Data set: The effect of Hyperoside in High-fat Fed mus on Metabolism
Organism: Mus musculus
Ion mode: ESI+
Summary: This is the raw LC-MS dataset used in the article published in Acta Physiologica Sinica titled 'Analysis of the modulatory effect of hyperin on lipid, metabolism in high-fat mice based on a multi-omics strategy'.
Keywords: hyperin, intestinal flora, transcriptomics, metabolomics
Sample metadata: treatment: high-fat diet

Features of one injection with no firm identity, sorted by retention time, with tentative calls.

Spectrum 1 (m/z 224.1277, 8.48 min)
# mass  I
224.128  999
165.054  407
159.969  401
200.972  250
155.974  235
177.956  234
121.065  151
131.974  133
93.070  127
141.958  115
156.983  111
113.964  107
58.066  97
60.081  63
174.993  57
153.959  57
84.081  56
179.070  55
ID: Best ion formula, uncertain: C12H18NO3+.

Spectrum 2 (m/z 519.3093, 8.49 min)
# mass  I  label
448.251  999  C25H38NO4S+ loss of H9NO3
323.236  763
126.022  517  C2H8NO3S+
116.071  488  C5H10NO2+
211.144  482  C11H19N2O2+
120.081  424  C8H10N+
263.138  376  C14H19N2O3+
239.138  366  C12H19N2O3+
466.262  273  C25H40NO5S+ loss of 2 H2O + NH3
229.154  249  C11H21N2O3+
281.226  232  C21H29+
341.247  191  C23H33O2+
305.226  183
257.149  149  C12H21N2O4+
484.272  134  C25H42NO6S+ loss of H2O + NH3
279.210  112
161.132  104  C12H17+
86.097  94  C5H12N+
ID: [M+NH4]+ of C25H43NO7S; probably CC(CC(=O)NCCS(=O)(=O)O)C1CCC2C3C(O)CC4CC(O)CCC4(C)C3CC(O)C12C or a near isomer. Class: Steroids and steroid derivatives. Confidence 0.87.
Candidates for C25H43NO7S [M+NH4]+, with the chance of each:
- CC(CC(=O)NCCS(=O)(=O)O)C1CCC2C3C(O)CC4CC(O)CCC4(C)C3CC(O)C12C: 46%
- CC12CCC(O)CC1CC(O)C1C2CC(O)C2(C)C(CCCC(=O)NCCS(=O)(=O)O)CCC12: 7%
- something else: 47%

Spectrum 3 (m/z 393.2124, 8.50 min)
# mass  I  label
120.081  999  C8H10N+
234.123  878  C12H16N3O2+
217.097  384  C12H13N2O2+
175.086  230  C10H11N2O+
130.065  212  C9H8N+
86.097  127  C5H12N+
359.160  96
279.170  84  C15H23N2O3+
132.102  81  C6H14NO2+
172.076  70  C11H10NO+
200.070  62  C12H10NO2+
87.056  61  C3H7N2O+
271.143  60  C16H19N2O2+
313.154  51  C18H21N2O3+ loss of CH8N2O2
189.102  48  C11H13N2O+
72.081  45  C4H10N+
70.066  41  C4H8N+
ID: Tentatively Asn-Phe-Leu, CC(C)CC(NC(=O)C(Cc1ccccc1)NC(=O)C(N)CC(N)=O)C(=O)O or a related isomer (C19H28N4O5, [M+H]+). Class: Polypeptides. Confidence 0.53.
Candidates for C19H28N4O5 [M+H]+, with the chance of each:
- Asn-Phe-Leu, CC(C)CC(NC(=O)C(Cc1ccccc1)NC(=O)C(N)CC(N)=O)C(=O)O: 32%
- Asn-Phe-Ile, CCC(C)C(NC(=O)C(Cc1ccccc1)NC(=O)C(N)CC(N)=O)C(=O)O: 9%
- something else: 59%

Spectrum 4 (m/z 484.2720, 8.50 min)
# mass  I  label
126.022  999  C2H8NO3S+
99.081  993  C6H11O+
323.236  794  C23H31O+
281.226  570  C21H29+
448.250  319  C25H38NO4S+ loss of 2 H2O
161.132  283  C12H17+
305.226  281  C23H29+
159.116  259  C12H15+
341.246  251
299.236  216  C21H31O+
199.148  192  C15H19+
279.211  188
213.163  186  C16H21+
121.101  180  C9H13+
185.132  135  C14H17+
466.256  126
281.190  117
147.117  113  C11H15+
ID: [M+H-H2O]+ of C25H43NO7S; probably CC(CC(=O)NCCS(=O)(=O)O)C1CCC2C3C(O)CC4CC(O)CCC4(C)C3CC(O)C12C or a near isomer. Class: Steroids and steroid derivatives. Confidence 0.77.

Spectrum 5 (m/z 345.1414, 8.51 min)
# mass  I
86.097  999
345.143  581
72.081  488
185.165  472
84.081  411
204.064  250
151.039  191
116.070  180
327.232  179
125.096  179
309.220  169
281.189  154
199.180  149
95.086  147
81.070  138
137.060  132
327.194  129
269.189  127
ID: Low-mass fragments fit 137.060 C8H9O2+, 125.096 C8H13O+, 116.070 C5H10NO2+, 95.086 C7H11+, 86.097 C5H12N+, 84.081 C5H10N+, 81.070 C6H9+. No formula scored well. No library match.

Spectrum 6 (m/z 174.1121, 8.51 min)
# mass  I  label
86.097  999  C5H12N+ loss of C3H4O3
132.102  450  C6H14NO2+ loss of C2H2O
128.107  369  C7H14NO+ loss of CH2O2
ID: Tentatively N-acetyl-l-leucine, CC(=O)NC(CC(C)C)C(=O)O or a related isomer (C8H15NO3, [M+H]+). Class: Carboxylic acids and derivatives. Confidence 0.63.
Candidates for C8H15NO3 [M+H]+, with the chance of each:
- N-acetyl-l-leucine, CC(=O)NC(CC(C)C)C(=O)O: 63%
- N-Acetyl-allo-isoleucine, CCC(C)C(NC(C)=O)C(=O)O: 6%
- N-acetyl-d-norleucine, CCCCC(NC(C)=O)C(=O)O: 6%
- something else: 25%

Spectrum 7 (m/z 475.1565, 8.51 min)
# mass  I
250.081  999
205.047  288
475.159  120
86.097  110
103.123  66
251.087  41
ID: Low-mass fragments fit 103.123 C5H15N2+, 86.097 C5H12N+. No formula scored well. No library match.

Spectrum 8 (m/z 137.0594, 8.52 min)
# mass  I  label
137.060  999  C8H9O2+ (precursor)
91.055  122  C7H7+ loss of CH2O2
81.070  120  C6H9+ loss of C2O2
109.065  114  C7H9O+ loss of CO
95.086  103
110.060  102
93.070  93  C7H9+ loss of CO2
122.036  79  C7H6O2+•
109.101  75
67.055  62  C5H7+ loss of C3H2O2
109.076  41
95.049  36  C6H7O+ loss of C2H2O
94.041  31  C6H6O+•
92.058  27
79.055  25  C6H7+ loss of C2H2O2
120.045  25
96.045  24
119.049  24  C8H7O+ loss of H2O
ID: C8H9O2+; most likely C8H8O2 as [M+H]+. No structure assigned. Confidence 0.79.
